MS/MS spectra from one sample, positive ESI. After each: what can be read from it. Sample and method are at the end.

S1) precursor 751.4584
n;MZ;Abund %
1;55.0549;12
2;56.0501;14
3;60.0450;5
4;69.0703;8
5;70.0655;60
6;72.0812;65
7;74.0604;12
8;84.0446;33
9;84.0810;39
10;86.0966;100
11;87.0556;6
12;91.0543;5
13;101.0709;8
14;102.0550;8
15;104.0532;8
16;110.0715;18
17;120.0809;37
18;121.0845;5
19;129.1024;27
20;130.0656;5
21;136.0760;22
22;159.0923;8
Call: Low-mass fragments fit 159.0923 C10H11N2+, 136.0760 C8H10NO+, 129.1024 C6H13N2O+, 120.0809 C8H10N+, 110.0715 C5H8N3+, 102.0550 C4H8NO2+, 101.0709 C4H9N2O+, 87.0556 C3H7N2O+, 86.0966 C5H12N+, 84.0810 C5H10N+, 84.0446 C4H6NO+, 74.0604 C3H8NO+, 72.0812 C4H10N+, 70.0655 C4H8N+, 69.0703 C5H9+, 56.0501 C3H6N+, 55.0549 C4H7+. Commonly read as 136.0760 (tyrosine immonium), 120.0809 (phenylalanine immonium), 110.0715 (histidine immonium), though other structures fit. Formula: undetermined. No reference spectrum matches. Retention 4.7 min.

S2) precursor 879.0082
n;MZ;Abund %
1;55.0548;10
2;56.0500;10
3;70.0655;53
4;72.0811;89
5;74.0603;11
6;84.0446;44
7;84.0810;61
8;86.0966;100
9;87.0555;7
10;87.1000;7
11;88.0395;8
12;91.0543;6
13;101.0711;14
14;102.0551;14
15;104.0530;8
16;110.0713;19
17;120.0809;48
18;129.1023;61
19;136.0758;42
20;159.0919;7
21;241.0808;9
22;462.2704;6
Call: Low-mass fragments fit 159.0919 C10H11N2+, 136.0758 C8H10NO+, 129.1023 C6H13N2O+, 120.0809 C8H10N+, 110.0713 C5H8N3+, 102.0551 C4H8NO2+, 101.0711 C4H9N2O+, 91.0543 C7H7+, 88.0395 C3H6NO2+, 87.0555 C3H7N2O+, 86.0966 C5H12N+, 84.0810 C5H10N+, 84.0446 C4H6NO+, 74.0603 C3H8NO+, 72.0811 C4H10N+, 70.0655 C4H8N+, 56.0500 C3H6N+, 55.0548 C4H7+. Commonly read as 136.0758 (tyrosine immonium), 120.0809 (phenylalanine immonium), 110.0713 (histidine immonium), though other structures fit. Formula: undetermined. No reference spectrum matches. Retention 4.3 min.

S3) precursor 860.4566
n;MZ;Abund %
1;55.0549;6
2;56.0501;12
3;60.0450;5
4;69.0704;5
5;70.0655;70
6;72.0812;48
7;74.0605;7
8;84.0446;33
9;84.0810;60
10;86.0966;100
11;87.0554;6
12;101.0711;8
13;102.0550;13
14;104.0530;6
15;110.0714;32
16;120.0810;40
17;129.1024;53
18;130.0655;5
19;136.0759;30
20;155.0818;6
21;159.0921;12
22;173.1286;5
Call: Low-mass fragments fit 159.0921 C10H11N2+, 155.0818 C7H11N2O2+, 136.0759 C8H10NO+, 130.0655 C9H8N+, 129.1024 C6H13N2O+, 120.0810 C8H10N+, 110.0714 C5H8N3+, 102.0550 C4H8NO2+, 101.0711 C4H9N2O+, 87.0554 C3H7N2O+, 86.0966 C5H12N+, 84.0810 C5H10N+, 84.0446 C4H6NO+, 74.0605 C3H8NO+, 72.0812 C4H10N+, 70.0655 C4H8N+, 69.0704 C5H9+, 60.0450 C2H6NO+, 56.0501 C3H6N+, 55.0549 C4H7+. Commonly read as 136.0759 (tyrosine immonium), 120.0810 (phenylalanine immonium), 110.0714 (histidine immonium), though other structures fit. Formula: undetermined. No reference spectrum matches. Retention 4.4 min.

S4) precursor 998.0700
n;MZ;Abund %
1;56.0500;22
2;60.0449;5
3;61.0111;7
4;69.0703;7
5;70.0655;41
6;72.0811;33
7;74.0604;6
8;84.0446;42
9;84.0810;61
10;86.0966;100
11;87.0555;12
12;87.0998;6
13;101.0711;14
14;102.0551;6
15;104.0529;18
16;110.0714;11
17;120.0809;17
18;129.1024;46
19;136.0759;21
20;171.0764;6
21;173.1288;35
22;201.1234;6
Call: Low-mass fragments fit 173.1288 C8H17N2O2+, 171.0764 C7H11N2O3+, 136.0759 C8H10NO+, 129.1024 C6H13N2O+, 120.0809 C8H10N+, 110.0714 C5H8N3+, 102.0551 C4H8NO2+, 101.0711 C4H9N2O+, 87.0555 C3H7N2O+, 86.0966 C5H12N+, 84.0810 C5H10N+, 84.0446 C4H6NO+, 74.0604 C3H8NO+, 72.0811 C4H10N+, 70.0655 C4H8N+, 69.0703 C5H9+, 56.0500 C3H6N+. Commonly read as 136.0759 (tyrosine immonium), 120.0809 (phenylalanine immonium), 86.0966 (leucine or isoleucine immonium), though other structures fit. Formula: undetermined. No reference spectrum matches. Retention 4.6 min.

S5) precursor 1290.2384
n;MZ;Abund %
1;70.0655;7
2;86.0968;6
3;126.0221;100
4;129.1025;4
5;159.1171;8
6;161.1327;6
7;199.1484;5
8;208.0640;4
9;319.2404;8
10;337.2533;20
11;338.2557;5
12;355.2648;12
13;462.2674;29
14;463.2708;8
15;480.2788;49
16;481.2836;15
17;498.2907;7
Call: Low-mass fragments fit 161.1327 C12H17+, 159.1171 C12H15+, 86.0968 C5H12N+, 70.0655 C4H8N+. Formula: undetermined. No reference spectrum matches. Retention 3.8 min.

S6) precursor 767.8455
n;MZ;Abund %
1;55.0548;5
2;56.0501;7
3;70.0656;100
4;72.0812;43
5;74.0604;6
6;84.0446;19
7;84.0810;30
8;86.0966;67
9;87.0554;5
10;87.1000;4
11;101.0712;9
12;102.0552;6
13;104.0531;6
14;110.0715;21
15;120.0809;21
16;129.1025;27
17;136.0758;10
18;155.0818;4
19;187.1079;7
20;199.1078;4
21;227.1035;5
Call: Low-mass fragments fit 136.0758 C8H10NO+, 129.1025 C6H13N2O+, 120.0809 C8H10N+, 110.0715 C5H8N3+, 102.0552 C4H8NO2+, 101.0712 C4H9N2O+, 87.0554 C3H7N2O+, 86.0966 C5H12N+, 84.0810 C5H10N+, 84.0446 C4H6NO+, 74.0604 C3H8NO+, 72.0812 C4H10N+, 70.0656 C4H8N+, 56.0501 C3H6N+, 55.0548 C4H7+. Commonly read as 120.0809 (phenylalanine immonium), 110.0715 (histidine immonium), 86.0966 (leucine or isoleucine immonium), though other structures fit. Formula: undetermined. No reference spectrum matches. Retention 3.6 min.

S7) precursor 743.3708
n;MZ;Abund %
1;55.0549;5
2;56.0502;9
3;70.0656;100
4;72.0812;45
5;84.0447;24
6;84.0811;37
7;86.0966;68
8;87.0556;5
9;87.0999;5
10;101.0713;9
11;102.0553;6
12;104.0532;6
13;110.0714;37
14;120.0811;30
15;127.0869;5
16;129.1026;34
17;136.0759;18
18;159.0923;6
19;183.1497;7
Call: Low-mass fragments fit 159.0923 C10H11N2+, 136.0759 C8H10NO+, 129.1026 C6H13N2O+, 127.0869 C6H11N2O+, 120.0811 C8H10N+, 110.0714 C5H8N3+, 102.0553 C4H8NO2+, 101.0713 C4H9N2O+, 86.0966 C5H12N+, 84.0811 C5H10N+, 84.0447 C4H6NO+, 72.0812 C4H10N+, 70.0656 C4H8N+, 56.0502 C3H6N+, 55.0549 C4H7+. Commonly read as 136.0759 (tyrosine immonium), 120.0811 (phenylalanine immonium), 110.0714 (histidine immonium), though other structures fit. Formula: undetermined. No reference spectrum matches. Retention 3.6 min.

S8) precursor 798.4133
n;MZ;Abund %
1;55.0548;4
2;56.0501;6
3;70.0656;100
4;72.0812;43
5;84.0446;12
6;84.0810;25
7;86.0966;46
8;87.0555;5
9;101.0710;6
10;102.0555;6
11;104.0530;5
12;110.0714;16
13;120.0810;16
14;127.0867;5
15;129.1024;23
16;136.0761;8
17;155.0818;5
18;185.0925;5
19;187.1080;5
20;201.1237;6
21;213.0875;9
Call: Low-mass fragments fit 136.0761 C8H10NO+, 129.1024 C6H13N2O+, 120.0810 C8H10N+, 110.0714 C5H8N3+, 102.0555 C4H8NO2+, 101.0710 C4H9N2O+, 86.0966 C5H12N+, 84.0810 C5H10N+, 84.0446 C4H6NO+, 72.0812 C4H10N+, 70.0656 C4H8N+, 56.0501 C3H6N+. Commonly read as 120.0810 (phenylalanine immonium), 110.0714 (histidine immonium), 86.0966 (leucine or isoleucine immonium), though other structures fit. Formula: undetermined. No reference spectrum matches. Retention 3.4 min.

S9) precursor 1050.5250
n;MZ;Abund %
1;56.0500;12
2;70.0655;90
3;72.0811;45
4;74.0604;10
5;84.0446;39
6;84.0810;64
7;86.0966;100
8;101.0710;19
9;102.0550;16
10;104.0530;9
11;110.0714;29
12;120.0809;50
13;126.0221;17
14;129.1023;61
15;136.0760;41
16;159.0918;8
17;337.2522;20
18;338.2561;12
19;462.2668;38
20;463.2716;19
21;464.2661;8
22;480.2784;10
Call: Low-mass fragments fit 159.0918 C10H11N2+, 136.0760 C8H10NO+, 129.1023 C6H13N2O+, 120.0809 C8H10N+, 110.0714 C5H8N3+, 102.0550 C4H8NO2+, 101.0710 C4H9N2O+, 86.0966 C5H12N+, 84.0810 C5H10N+, 84.0446 C4H6NO+, 74.0604 C3H8NO+, 72.0811 C4H10N+, 70.0655 C4H8N+, 56.0500 C3H6N+. Commonly read as 136.0760 (tyrosine immonium), 120.0809 (phenylalanine immonium), 110.0714 (histidine immonium), though other structures fit. Formula: undetermined. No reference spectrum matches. Retention 4.3 min.

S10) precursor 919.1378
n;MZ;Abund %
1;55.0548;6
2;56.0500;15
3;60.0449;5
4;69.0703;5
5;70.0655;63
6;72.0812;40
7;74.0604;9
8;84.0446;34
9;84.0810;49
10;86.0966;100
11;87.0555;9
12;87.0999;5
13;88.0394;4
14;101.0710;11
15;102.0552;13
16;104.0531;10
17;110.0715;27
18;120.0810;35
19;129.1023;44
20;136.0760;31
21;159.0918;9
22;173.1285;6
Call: Low-mass fragments fit 159.0918 C10H11N2+, 136.0760 C8H10NO+, 129.1023 C6H13N2O+, 120.0810 C8H10N+, 110.0715 C5H8N3+, 102.0552 C4H8NO2+, 101.0710 C4H9N2O+, 87.0555 C3H7N2O+, 86.0966 C5H12N+, 84.0810 C5H10N+, 84.0446 C4H6NO+, 74.0604 C3H8NO+, 72.0812 C4H10N+, 70.0655 C4H8N+, 60.0449 C2H6NO+, 56.0500 C3H6N+, 55.0548 C4H7+. Commonly read as 136.0760 (tyrosine immonium), 120.0810 (phenylalanine immonium), 110.0715 (histidine immonium), though other structures fit. Formula: undetermined. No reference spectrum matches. Retention 4.5 min.

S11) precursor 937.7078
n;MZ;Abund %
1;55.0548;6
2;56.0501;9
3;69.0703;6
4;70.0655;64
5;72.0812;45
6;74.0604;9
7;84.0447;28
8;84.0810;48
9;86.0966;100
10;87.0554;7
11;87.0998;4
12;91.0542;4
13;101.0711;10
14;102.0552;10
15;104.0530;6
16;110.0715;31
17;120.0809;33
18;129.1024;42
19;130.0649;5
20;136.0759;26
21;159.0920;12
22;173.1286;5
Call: Low-mass fragments fit 159.0920 C10H11N2+, 136.0759 C8H10NO+, 130.0649 C9H8N+, 129.1024 C6H13N2O+, 120.0809 C8H10N+, 110.0715 C5H8N3+, 102.0552 C4H8NO2+, 101.0711 C4H9N2O+, 87.0554 C3H7N2O+, 86.0966 C5H12N+, 84.0810 C5H10N+, 84.0447 C4H6NO+, 74.0604 C3H8NO+, 72.0812 C4H10N+, 70.0655 C4H8N+, 69.0703 C5H9+, 56.0501 C3H6N+, 55.0548 C4H7+. Commonly read as 136.0759 (tyrosine immonium), 120.0809 (phenylalanine immonium), 110.0715 (histidine immonium), though other structures fit. Formula: undetermined. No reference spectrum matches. Retention 4.4 min.

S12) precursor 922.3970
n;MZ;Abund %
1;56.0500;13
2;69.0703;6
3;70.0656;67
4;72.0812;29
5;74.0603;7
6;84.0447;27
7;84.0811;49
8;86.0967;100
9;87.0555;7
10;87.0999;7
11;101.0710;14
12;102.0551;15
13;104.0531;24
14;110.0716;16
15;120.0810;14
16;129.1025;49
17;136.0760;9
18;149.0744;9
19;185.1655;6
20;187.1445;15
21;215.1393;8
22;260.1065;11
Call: Low-mass fragments fit 136.0760 C8H10NO+, 129.1025 C6H13N2O+, 120.0810 C8H10N+, 110.0716 C5H8N3+, 102.0551 C4H8NO2+, 101.0710 C4H9N2O+, 87.0555 C3H7N2O+, 86.0967 C5H12N+, 84.0811 C5H10N+, 84.0447 C4H6NO+, 74.0603 C3H8NO+, 72.0812 C4H10N+, 70.0656 C4H8N+, 69.0703 C5H9+, 56.0500 C3H6N+. Commonly read as 110.0716 (histidine immonium), 86.0967 (leucine or isoleucine immonium), 84.0811 (lysine or pipecolate immonium), though other structures fit. Formula: undetermined. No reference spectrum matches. Retention 3.8 min.

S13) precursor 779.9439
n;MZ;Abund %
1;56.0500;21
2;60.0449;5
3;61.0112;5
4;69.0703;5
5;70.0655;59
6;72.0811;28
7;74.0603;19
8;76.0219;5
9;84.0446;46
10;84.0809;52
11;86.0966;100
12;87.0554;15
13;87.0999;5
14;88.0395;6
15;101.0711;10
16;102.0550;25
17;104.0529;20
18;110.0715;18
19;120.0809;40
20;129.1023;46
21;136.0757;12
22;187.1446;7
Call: Low-mass fragments fit 136.0757 C8H10NO+, 129.1023 C6H13N2O+, 120.0809 C8H10N+, 110.0715 C5H8N3+, 102.0550 C4H8NO2+, 101.0711 C4H9N2O+, 88.0395 C3H6NO2+, 87.0554 C3H7N2O+, 86.0966 C5H12N+, 84.0809 C5H10N+, 84.0446 C4H6NO+, 74.0603 C3H8NO+, 72.0811 C4H10N+, 70.0655 C4H8N+, 69.0703 C5H9+, 60.0449 C2H6NO+, 56.0500 C3H6N+. Commonly read as 120.0809 (phenylalanine immonium), 110.0715 (histidine immonium), 86.0966 (leucine or isoleucine immonium), though other structures fit. Formula: undetermined. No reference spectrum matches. Retention 4.1 min.

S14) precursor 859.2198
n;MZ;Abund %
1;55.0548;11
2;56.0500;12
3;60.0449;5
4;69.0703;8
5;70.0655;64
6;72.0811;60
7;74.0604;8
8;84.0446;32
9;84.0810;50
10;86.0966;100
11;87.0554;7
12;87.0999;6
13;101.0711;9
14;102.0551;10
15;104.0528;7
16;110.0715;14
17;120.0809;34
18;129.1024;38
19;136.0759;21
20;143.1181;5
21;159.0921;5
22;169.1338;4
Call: Low-mass fragments fit 159.0921 C10H11N2+, 136.0759 C8H10NO+, 129.1024 C6H13N2O+, 120.0809 C8H10N+, 110.0715 C5H8N3+, 102.0551 C4H8NO2+, 101.0711 C4H9N2O+, 87.0554 C3H7N2O+, 86.0966 C5H12N+, 84.0810 C5H10N+, 84.0446 C4H6NO+, 74.0604 C3H8NO+, 72.0811 C4H10N+, 70.0655 C4H8N+, 69.0703 C5H9+, 60.0449 C2H6NO+, 56.0500 C3H6N+, 55.0548 C4H7+. Commonly read as 136.0759 (tyrosine immonium), 120.0809 (phenylalanine immonium), 86.0966 (leucine or isoleucine immonium), though other structures fit. Formula: undetermined. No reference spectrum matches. Retention 4.6 min.

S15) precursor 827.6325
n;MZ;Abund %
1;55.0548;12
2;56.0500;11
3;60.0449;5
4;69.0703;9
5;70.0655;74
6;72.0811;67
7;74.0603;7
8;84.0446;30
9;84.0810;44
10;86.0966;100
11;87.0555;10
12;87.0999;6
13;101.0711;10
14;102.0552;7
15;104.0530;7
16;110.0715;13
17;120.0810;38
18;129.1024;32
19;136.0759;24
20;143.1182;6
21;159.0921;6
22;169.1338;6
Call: Low-mass fragments fit 169.1338 C9H17N2O+, 159.0921 C10H11N2+, 143.1182 C7H15N2O+, 136.0759 C8H10NO+, 129.1024 C6H13N2O+, 120.0810 C8H10N+, 110.0715 C5H8N3+, 102.0552 C4H8NO2+, 101.0711 C4H9N2O+, 87.0555 C3H7N2O+, 86.0966 C5H12N+, 84.0810 C5H10N+, 84.0446 C4H6NO+, 74.0603 C3H8NO+, 72.0811 C4H10N+, 70.0655 C4H8N+, 69.0703 C5H9+, 60.0449 C2H6NO+, 56.0500 C3H6N+, 55.0548 C4H7+. Commonly read as 136.0759 (tyrosine immonium), 120.0810 (phenylalanine immonium), 86.0966 (leucine or isoleucine immonium), though other structures fit. Formula: undetermined. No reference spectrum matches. Retention 4.6 min.

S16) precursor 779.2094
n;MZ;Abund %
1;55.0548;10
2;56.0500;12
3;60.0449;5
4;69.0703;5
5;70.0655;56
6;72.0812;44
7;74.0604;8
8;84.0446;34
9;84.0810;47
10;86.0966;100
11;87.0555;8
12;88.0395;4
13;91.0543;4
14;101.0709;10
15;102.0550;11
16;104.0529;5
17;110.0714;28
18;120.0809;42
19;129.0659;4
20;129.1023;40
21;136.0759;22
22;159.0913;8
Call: Low-mass fragments fit 159.0913 C10H11N2+, 136.0759 C8H10NO+, 129.1023 C6H13N2O+, 120.0809 C8H10N+, 110.0714 C5H8N3+, 102.0550 C4H8NO2+, 101.0709 C4H9N2O+, 87.0555 C3H7N2O+, 86.0966 C5H12N+, 84.0810 C5H10N+, 84.0446 C4H6NO+, 74.0604 C3H8NO+, 72.0812 C4H10N+, 70.0655 C4H8N+, 60.0449 C2H6NO+, 56.0500 C3H6N+, 55.0548 C4H7+. Commonly read as 136.0759 (tyrosine immonium), 120.0809 (phenylalanine immonium), 110.0714 (histidine immonium), though other structures fit. Formula: undetermined. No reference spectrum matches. Retention 4.4 min.

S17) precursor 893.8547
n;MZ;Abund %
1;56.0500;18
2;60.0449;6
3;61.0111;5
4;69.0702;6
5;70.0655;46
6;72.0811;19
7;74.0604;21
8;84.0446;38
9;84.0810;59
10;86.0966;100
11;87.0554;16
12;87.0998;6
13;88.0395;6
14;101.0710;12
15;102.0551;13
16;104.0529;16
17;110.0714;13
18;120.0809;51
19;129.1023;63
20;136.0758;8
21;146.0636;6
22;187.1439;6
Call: Low-mass fragments fit 136.0758 C8H10NO+, 129.1023 C6H13N2O+, 120.0809 C8H10N+, 110.0714 C5H8N3+, 102.0551 C4H8NO2+, 101.0710 C4H9N2O+, 88.0395 C3H6NO2+, 87.0554 C3H7N2O+, 86.0966 C5H12N+, 84.0810 C5H10N+, 84.0446 C4H6NO+, 74.0604 C3H8NO+, 72.0811 C4H10N+, 70.0655 C4H8N+, 69.0702 C5H9+, 60.0449 C2H6NO+, 56.0500 C3H6N+. Commonly read as 120.0809 (phenylalanine immonium), 86.0966 (leucine or isoleucine immonium), 84.0810 (lysine or pipecolate immonium), though other structures fit. Formula: undetermined. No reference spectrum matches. Retention 4.0 min.

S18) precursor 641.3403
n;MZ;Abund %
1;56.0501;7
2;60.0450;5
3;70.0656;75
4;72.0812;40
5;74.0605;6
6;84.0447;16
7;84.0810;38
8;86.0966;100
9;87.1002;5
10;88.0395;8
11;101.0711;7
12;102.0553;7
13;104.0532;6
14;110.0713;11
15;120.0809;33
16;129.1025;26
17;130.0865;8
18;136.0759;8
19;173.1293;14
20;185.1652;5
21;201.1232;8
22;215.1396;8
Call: Low-mass fragments fit 136.0759 C8H10NO+, 130.0865 C6H12NO2+, 129.1025 C6H13N2O+, 120.0809 C8H10N+, 110.0713 C5H8N3+, 102.0553 C4H8NO2+, 101.0711 C4H9N2O+, 88.0395 C3H6NO2+, 86.0966 C5H12N+, 84.0810 C5H10N+, 84.0447 C4H6NO+, 74.0605 C3H8NO+, 72.0812 C4H10N+, 70.0656 C4H8N+, 56.0501 C3H6N+. Commonly read as 120.0809 (phenylalanine immonium), 86.0966 (leucine or isoleucine immonium), 84.0810 (lysine or pipecolate immonium), though other structures fit. Formula: undetermined. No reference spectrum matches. Retention 3.5 min.

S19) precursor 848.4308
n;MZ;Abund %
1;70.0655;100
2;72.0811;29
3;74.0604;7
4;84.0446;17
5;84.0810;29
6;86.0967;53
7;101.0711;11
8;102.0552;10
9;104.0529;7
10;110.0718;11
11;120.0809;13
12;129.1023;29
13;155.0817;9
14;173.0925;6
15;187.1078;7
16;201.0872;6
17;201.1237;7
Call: Low-mass fragments fit 173.0925 C7H13N2O3+, 155.0817 C7H11N2O2+, 129.1023 C6H13N2O+, 120.0809 C8H10N+, 102.0552 C4H8NO2+, 101.0711 C4H9N2O+, 86.0967 C5H12N+, 84.0810 C5H10N+, 84.0446 C4H6NO+, 74.0604 C3H8NO+, 72.0811 C4H10N+, 70.0655 C4H8N+. Commonly read as 86.0967 (leucine or isoleucine immonium), 84.0810 (lysine or pipecolate immonium), 84.0446 (glutamate or glutamine fragment), though other structures fit. Formula: undetermined. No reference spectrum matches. Retention 3.3 min.

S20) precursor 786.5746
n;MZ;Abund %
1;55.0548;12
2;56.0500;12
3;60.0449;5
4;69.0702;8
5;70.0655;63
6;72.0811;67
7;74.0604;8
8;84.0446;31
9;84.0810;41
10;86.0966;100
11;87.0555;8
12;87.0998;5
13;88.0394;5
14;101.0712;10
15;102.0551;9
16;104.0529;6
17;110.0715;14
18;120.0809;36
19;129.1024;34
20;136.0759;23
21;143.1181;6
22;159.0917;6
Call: Low-mass fragments fit 159.0917 C10H11N2+, 143.1181 C7H15N2O+, 136.0759 C8H10NO+, 129.1024 C6H13N2O+, 120.0809 C8H10N+, 110.0715 C5H8N3+, 102.0551 C4H8NO2+, 101.0712 C4H9N2O+, 87.0555 C3H7N2O+, 86.0966 C5H12N+, 84.0810 C5H10N+, 84.0446 C4H6NO+, 74.0604 C3H8NO+, 72.0811 C4H10N+, 70.0655 C4H8N+, 69.0702 C5H9+, 60.0449 C2H6NO+, 56.0500 C3H6N+, 55.0548 C4H7+. Commonly read as 136.0759 (tyrosine immonium), 120.0809 (phenylalanine immonium), 86.0966 (leucine or isoleucine immonium), though other structures fit. Formula: undetermined. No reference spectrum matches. Retention 4.6 min.

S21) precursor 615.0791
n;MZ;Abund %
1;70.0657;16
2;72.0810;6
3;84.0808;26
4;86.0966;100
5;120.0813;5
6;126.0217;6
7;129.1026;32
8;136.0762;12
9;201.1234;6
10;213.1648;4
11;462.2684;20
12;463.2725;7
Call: Low-mass fragments fit 136.0762 C8H10NO+, 129.1026 C6H13N2O+, 86.0966 C5H12N+, 84.0808 C5H10N+, 72.0810 C4H10N+, 70.0657 C4H8N+. Commonly read as 86.0966 (leucine or isoleucine immonium), 84.0808 (lysine or pipecolate immonium), 70.0657 (proline immonium), though other structures fit. Formula: undetermined. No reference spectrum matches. Retention 4.3 min.

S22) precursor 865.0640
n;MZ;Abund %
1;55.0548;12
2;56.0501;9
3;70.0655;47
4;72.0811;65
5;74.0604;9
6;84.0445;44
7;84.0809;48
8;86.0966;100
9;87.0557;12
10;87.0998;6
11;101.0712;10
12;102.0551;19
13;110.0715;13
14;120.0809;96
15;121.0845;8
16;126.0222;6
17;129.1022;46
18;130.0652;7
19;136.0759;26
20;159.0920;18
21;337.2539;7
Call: Low-mass fragments fit 159.0920 C10H11N2+, 136.0759 C8H10NO+, 130.0652 C9H8N+, 129.1022 C6H13N2O+, 120.0809 C8H10N+, 110.0715 C5H8N3+, 102.0551 C4H8NO2+, 101.0712 C4H9N2O+, 87.0557 C3H7N2O+, 86.0966 C5H12N+, 84.0809 C5H10N+, 84.0445 C4H6NO+, 74.0604 C3H8NO+, 72.0811 C4H10N+, 70.0655 C4H8N+, 56.0501 C3H6N+, 55.0548 C4H7+. Commonly read as 159.0920 (tryptophan immonium), 136.0759 (tyrosine immonium), 120.0809 (phenylalanine immonium), though other structures fit. Formula: undetermined. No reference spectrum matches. Retention 4.1 min.
